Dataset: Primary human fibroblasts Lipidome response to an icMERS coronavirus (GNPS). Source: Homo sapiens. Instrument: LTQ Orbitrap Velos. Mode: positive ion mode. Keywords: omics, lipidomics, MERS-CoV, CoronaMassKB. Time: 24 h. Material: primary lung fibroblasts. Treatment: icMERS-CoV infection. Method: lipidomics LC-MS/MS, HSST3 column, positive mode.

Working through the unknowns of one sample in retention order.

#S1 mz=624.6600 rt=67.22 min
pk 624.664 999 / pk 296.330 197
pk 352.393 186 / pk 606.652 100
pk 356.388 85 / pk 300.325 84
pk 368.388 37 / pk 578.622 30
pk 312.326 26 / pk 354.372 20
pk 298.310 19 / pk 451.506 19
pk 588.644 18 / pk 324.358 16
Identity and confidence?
Neutral losses: H2O to 606.652.

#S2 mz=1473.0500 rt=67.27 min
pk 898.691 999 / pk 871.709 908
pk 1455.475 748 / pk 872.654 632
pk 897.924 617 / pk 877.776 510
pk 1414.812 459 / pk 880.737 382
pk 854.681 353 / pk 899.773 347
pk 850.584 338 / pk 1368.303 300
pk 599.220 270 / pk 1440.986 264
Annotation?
Ion formula probably C81H152NO17P2+. Much of the strong signal is not assigned to this ion.

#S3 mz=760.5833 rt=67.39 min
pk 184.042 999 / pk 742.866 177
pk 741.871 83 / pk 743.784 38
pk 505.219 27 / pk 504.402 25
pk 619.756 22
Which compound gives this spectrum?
Ion formula probably C42H83NO8P+. A better scan would help confirm this. Confidence 0.86.

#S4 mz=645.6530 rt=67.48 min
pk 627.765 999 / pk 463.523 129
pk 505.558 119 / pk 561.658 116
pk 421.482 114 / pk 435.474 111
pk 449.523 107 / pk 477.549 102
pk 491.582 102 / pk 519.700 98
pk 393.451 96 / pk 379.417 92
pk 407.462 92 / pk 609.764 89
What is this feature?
Likely inorganic or metal-containing ion. Confidence 0.65.

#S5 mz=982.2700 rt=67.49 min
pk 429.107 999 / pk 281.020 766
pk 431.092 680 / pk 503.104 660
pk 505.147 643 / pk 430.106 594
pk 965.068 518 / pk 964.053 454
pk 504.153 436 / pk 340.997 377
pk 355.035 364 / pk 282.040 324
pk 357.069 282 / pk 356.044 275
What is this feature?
Likely siloxane background ion. A better scan would help confirm this. Confidence 0.92.

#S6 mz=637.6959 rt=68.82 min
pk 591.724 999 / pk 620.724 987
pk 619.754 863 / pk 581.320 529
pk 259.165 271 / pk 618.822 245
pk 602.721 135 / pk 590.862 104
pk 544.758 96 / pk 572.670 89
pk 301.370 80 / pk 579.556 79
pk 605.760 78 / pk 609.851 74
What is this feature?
Likely inorganic or metal-containing ion. Confidence 0.65.

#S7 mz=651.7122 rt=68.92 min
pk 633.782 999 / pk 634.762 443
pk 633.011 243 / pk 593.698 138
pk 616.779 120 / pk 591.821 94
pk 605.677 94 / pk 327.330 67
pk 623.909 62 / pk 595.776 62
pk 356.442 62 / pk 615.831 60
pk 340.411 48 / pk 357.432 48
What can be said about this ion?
Likely inorganic or metal-containing ion. Confidence 0.65.

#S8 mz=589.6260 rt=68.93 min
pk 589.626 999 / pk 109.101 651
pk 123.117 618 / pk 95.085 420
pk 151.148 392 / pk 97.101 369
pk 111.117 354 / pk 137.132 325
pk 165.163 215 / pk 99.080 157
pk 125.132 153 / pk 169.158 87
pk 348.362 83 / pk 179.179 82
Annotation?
Ion formula probably C41H81O+. Confidence 0.52.
Assigned peaks: 589.626 = C41H81O+ precursor; 179.179 = C13H23+; 169.158 = C11H21O+; 165.163 = C12H21+; 151.148 = C11H19+; 137.132 = C10H17+; 125.132 = C9H17+; 123.117 = C9H15+; 111.117 = C8H15+; 109.101 = C8H13+; 99.080 = C6H11O+; 97.101 = C7H13+; 95.085 = C7H11+

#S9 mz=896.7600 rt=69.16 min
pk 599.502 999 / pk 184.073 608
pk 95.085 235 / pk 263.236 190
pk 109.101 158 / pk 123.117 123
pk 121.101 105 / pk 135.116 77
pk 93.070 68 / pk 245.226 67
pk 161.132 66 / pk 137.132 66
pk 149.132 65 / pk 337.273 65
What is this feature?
By mass alone: 161.132 C12H17+, 149.132 C11H17+, 137.132 C10H17+, 135.116 C10H15+, 123.117 C9H15+, 121.101 C9H13+, 109.101 C8H13+, 95.085 C7H11+, 93.070 C7H9+.

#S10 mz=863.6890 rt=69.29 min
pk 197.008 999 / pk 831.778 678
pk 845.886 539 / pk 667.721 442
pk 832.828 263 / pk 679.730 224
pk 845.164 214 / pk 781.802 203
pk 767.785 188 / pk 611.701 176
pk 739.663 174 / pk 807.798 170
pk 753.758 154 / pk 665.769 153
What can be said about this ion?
Ion formula probably C52H96O7P+. This ion alone may not settle the call.

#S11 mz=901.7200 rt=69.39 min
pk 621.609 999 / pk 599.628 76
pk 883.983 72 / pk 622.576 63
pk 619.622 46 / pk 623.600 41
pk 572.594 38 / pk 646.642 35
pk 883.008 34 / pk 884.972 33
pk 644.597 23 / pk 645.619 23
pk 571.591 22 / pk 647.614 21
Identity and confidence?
Composition C57H98NaO6+; not identified further. A better scan would help confirm this.

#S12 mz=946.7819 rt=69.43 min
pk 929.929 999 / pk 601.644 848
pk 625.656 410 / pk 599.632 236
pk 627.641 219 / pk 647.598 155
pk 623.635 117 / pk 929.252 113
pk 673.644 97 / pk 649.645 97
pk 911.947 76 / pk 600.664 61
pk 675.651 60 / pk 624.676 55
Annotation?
Ion formula probably C61H104NO6+.

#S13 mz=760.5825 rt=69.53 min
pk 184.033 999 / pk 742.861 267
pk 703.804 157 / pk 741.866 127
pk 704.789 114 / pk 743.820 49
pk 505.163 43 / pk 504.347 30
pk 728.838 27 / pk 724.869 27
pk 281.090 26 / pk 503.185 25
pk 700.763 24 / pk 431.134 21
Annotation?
Ion formula probably C42H83NO8P+.

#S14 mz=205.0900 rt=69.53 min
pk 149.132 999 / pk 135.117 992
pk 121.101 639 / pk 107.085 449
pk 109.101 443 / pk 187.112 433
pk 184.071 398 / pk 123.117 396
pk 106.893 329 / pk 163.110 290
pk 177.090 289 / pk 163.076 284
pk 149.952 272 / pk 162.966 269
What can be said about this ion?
By mass alone: 123.117 C9H15+, 109.101 C8H13+.

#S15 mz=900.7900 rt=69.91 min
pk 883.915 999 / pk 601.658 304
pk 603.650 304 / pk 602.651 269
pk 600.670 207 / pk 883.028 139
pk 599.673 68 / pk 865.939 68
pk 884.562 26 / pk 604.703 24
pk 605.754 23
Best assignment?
Ion formula probably C57H104NO6+. The selected precursor is its M+2 isotope peak.

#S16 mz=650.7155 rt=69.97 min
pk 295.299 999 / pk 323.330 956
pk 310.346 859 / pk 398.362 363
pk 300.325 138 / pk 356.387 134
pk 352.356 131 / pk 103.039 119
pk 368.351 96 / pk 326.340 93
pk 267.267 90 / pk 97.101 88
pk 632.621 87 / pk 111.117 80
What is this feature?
By mass alone: 111.117 C8H15+, 103.039 C4H7O3+, 97.101 C7H13+. Candidate ion formulas, none certain: C44H92NO+ (score 0.24, explains 76%).

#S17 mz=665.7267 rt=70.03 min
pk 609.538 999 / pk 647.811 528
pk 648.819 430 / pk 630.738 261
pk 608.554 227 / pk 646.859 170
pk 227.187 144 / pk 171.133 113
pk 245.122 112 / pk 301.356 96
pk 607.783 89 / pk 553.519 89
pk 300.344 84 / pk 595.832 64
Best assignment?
Likely inorganic or metal-containing ion. Confidence 0.65.

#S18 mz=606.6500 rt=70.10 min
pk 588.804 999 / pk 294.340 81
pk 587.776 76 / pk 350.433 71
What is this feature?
Likely inorganic or metal-containing ion. Confidence 0.65.

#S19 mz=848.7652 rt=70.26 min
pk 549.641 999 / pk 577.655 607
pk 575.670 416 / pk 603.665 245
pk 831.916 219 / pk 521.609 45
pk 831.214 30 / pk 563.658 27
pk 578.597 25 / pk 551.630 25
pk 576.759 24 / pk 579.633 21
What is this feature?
Ion formula probably C53H102NO6+.

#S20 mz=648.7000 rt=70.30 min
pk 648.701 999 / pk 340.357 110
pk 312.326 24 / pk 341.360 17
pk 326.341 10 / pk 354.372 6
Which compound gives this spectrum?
Tentatively N-docosyldocosanamide, CCCCCCCCCCCCCCCCCCCCCCNC(=O)CCCCCCCCCCCCCCCCCCCCC or a related isomer (C44H89NO, [M+H]+). Confidence 0.51.
Assigned peaks: 648.701 = C44H90NO+ precursor; 354.372 = C23H48NO+; 340.357 = C22H46NO+; 326.341 = C21H44NO+; 312.326 = C20H42NO+
Ranked candidates for C44H89NO [M+H]+: N-docosyldocosanamide, CCCCCCCCCCCCCCCCCCCCCCNC(=O)CCCCCCCCCCCCCCCCCCCCC, p=51%; none of these, p=49%

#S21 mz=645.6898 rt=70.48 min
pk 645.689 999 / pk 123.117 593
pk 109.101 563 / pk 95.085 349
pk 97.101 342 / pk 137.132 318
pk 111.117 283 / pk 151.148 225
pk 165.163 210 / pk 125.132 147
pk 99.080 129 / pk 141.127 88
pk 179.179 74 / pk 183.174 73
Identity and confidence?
Candidate ion formulas, none certain: C45H89O+ (score 0.55, explains 100%). Top candidate: [M+H]+ of C45H88O. Under C45H89O+: peaks explained: 183.174 C12H23O+, 179.179 C13H23+, 165.163 C12H21+, 151.148 C11H19+, 141.127 C9H17O+, 137.132 C10H17+, 125.132 C9H17+, 123.117 C9H15+, 111.117 C8H15+, 109.101 C8H13+, 99.080 C6H11O+, 97.101 C7H13+, 95.085 C7H11+.

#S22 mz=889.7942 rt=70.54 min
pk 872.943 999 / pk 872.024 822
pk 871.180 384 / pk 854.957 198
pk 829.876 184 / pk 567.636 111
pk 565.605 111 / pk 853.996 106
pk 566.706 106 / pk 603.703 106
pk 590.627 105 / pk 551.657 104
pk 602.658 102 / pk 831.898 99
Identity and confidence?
Ion formula probably C55H105N2O6+. This ion alone may not settle the call.

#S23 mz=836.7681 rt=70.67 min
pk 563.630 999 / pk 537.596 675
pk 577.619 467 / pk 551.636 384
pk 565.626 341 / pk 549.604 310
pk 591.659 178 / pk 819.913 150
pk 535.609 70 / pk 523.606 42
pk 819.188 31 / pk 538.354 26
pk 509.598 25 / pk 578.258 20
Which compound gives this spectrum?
Composition C52H102NO6+; not identified further. A better scan would help confirm this.

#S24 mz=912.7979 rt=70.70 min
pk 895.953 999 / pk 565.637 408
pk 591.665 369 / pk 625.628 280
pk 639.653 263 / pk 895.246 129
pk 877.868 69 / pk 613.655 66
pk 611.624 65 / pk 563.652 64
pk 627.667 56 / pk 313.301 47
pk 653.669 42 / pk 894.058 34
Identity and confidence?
Ion formula probably C58H106NO6+.

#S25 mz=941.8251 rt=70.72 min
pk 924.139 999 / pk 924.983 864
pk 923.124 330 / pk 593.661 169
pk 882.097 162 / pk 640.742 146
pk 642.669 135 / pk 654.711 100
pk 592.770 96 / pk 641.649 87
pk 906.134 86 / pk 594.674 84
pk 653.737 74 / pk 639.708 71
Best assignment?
Ion formula probably C59H109N2O6+. This ion alone may not settle the call.

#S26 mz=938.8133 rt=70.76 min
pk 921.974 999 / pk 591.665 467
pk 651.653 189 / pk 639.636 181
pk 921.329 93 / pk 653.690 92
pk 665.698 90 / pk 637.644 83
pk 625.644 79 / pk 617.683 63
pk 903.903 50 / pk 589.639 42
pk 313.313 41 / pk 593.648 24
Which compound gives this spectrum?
Ion formula probably C60H108NO6+. Much of the strong signal is not assigned to this ion.

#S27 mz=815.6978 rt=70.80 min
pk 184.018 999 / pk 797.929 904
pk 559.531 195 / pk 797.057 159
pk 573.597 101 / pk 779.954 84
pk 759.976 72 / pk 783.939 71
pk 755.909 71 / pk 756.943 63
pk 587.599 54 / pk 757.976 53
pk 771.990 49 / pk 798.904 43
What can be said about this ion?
Ion formula probably C47H96N2O6P+.

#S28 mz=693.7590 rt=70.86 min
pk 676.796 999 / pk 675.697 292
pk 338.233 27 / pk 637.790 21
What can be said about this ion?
Likely inorganic or metal-containing ion. Confidence 0.65.

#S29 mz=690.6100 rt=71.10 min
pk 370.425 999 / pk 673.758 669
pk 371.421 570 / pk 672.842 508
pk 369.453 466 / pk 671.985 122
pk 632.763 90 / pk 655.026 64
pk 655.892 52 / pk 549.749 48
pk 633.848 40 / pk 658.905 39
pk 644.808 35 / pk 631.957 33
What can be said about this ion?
Likely inorganic or metal-containing ion. Confidence 0.65.
